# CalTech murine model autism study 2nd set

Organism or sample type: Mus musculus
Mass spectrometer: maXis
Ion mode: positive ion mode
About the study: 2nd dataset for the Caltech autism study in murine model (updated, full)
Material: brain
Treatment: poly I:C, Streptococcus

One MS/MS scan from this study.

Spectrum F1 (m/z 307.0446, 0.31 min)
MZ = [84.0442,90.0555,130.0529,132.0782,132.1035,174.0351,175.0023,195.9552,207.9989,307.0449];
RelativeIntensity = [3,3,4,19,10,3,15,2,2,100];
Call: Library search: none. No formula scored well. Precursor loses C5H8O4 to 175.0023. Small ions: 90.0555 C3H8NO2+.
